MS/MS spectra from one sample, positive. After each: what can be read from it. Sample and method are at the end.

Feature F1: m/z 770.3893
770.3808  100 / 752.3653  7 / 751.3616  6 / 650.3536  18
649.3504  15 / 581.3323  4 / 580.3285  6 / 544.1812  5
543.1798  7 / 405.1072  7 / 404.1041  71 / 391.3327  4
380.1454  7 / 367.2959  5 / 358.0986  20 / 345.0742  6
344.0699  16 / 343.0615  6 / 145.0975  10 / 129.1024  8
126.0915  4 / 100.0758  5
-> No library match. No formula scored well. Small ions: 145.0975 C6H13N2O2+, 129.1024 C6H13N2O+, 126.0915 C7H12NO+, 100.0758 C5H10NO+. RT 8.0 min.

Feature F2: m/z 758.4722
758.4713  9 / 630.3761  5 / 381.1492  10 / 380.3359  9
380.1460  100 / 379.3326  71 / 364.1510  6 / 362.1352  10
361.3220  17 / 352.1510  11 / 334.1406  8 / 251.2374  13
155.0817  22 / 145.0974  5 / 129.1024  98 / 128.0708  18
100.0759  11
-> C40H64N5O9+; most likely C40H63N5O9 as [M+H]+. No structure assigned. Class: Peptidomimetics. (p = 0.77). RT 8.0 min.
Peak formulas, by exact mass: m/z 758.4713 C40H64N5O9+ (precursor); m/z 630.3761 C34H52N3O8+; m/z 380.1460 C17H22N3O7+; m/z 379.3326 C23H43N2O2+; m/z 364.1510 C17H22N3O6+; m/z 362.1352 C17H20N3O6+; m/z 361.3220 C23H41N2O+; m/z 352.1510 C16H22N3O6+; m/z 334.1406 C16H20N3O5+; m/z 251.2374 C17H31O+; m/z 155.0817 C7H11N2O2+; m/z 145.0974 C6H13N2O2+; m/z 129.1024 C6H13N2O+; m/z 128.0708 C6H10NO2+; m/z 100.0759 C5H10NO+

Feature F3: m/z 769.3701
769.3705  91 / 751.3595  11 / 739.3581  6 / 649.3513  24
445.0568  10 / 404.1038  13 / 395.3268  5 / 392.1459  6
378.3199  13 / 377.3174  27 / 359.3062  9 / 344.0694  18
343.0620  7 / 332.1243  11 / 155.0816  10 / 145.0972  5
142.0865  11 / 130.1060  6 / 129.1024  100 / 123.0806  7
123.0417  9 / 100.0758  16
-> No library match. No formula scored well. Precursor loses H2O to 751.3595. Small ions: 155.0816 C7H11N2O2+, 145.0972 C6H13N2O2+, 142.0865 C7H12NO2+, 129.1024 C6H13N2O+, 123.0806 C8H11O+, 100.0758 C5H10NO+. RT 8.1 min.

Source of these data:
Acquired on: Q Exactive
Study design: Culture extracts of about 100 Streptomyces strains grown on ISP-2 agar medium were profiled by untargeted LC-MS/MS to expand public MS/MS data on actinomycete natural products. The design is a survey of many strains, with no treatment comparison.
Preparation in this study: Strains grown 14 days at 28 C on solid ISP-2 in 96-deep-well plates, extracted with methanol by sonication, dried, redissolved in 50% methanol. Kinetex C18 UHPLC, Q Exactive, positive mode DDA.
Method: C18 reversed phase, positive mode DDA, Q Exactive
Run type: pooled QC
Project: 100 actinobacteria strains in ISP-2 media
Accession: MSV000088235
